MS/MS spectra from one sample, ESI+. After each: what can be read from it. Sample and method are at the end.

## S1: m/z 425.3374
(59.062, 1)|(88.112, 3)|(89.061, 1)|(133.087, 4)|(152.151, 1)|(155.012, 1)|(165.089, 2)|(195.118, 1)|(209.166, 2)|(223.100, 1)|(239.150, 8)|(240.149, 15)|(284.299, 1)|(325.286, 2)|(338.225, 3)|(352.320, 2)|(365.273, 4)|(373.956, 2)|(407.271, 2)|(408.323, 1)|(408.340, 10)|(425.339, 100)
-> Low-mass fragments fit 133.087 C6H13O3+, 88.112 C5H14N+. Eluted at 304 s.

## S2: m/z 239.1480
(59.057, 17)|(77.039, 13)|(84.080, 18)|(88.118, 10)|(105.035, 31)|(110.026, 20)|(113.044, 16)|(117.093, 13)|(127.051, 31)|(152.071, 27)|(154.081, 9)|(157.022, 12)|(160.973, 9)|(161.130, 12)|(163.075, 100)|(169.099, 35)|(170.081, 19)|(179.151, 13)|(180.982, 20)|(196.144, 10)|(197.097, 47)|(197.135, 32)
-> Low-mass fragments fit 84.080 C5H10N+, 77.039 C6H5+. Eluted at 299 s.

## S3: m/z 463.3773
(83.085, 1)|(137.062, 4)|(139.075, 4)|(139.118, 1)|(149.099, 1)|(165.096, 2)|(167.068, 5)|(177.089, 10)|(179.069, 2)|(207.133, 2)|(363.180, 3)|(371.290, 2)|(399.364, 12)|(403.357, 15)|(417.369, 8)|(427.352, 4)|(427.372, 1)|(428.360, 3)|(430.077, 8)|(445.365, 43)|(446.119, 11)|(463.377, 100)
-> Ion formula probably C29H51O4+. This ion alone may not settle the call. (p = 0.65). Eluted at 299 s.
Peak formulas, by exact mass: m/z 139.075 C8H11O2+; m/z 399.364 C28H47O+ (CH2O2 + H2O lost); m/z 403.357 C27H47O2+ (C2H4O2 lost); m/z 445.365 C29H49O3+ (H2O lost); m/z 463.377 C29H51O4+ precursor

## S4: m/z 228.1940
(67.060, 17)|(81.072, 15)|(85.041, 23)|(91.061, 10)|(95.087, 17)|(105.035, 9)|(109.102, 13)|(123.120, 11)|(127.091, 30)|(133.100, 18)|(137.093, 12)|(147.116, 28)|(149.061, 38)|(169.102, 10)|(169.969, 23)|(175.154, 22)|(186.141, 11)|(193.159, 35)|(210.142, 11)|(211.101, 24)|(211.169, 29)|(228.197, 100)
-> Ion formula probably C13H26NO2+. This spectrum alone may not be enough to confirm it. Eluted at 301 s.

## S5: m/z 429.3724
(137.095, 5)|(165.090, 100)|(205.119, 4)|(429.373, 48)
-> Ion formula probably C29H49O2+. This spectrum alone may not be enough to confirm it. Eluted at 311 s.

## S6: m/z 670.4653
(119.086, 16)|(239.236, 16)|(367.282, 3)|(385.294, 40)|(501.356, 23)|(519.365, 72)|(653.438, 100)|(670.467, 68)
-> Ion formula probably C40H64NO7+. (p = 0.62). Eluted at 305 s.
Peak formulas, by exact mass: m/z 119.086 C9H11+; m/z 239.236 C16H31O+; m/z 385.294 C22H41O5+; m/z 501.356 C31H49O5+; m/z 519.365 C31H51O6+; m/z 653.438 C40H61O7+ (NH3 lost); m/z 670.467 C40H64NO7+ precursor

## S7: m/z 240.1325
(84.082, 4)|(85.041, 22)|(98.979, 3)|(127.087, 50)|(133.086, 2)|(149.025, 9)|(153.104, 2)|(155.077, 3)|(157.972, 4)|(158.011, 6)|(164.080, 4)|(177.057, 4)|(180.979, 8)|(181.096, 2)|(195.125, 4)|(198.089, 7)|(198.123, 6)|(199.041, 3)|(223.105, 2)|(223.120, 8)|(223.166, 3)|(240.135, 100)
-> Neutral losses: C2H2O to 198.123. Low-mass fragments fit 127.087 C6H11N2O+. Eluted at 292 s.

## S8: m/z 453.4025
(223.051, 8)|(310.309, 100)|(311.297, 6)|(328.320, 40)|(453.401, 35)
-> Candidate ion formulas, none certain: C27H53N2O3+ (score 0.51, explains 85%). Top candidate: [M+H]+ of C27H52N2O3. If C27H53N2O3+: assigned ions: 328.320 C20H42NO2+, 310.309 C20H40NO+. Eluted at 275 s.

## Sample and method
Organism: Homo sapiens
Study design: Postmortem serum from infants who died of Sudden Infant Death Syndrome was compared with control infants by lipidomics. Pooled plasma, experiment pool and lipid standard runs serve as quality and reference samples.
Material: postmortem serum
Clinical group: Sudden Infant Death Syndrome
Method: positive mode
Data set: Metabolomics Workbench ST000673 - GNPS - Lipidomics in (SIDS) Sudden Infant Death Syndrome
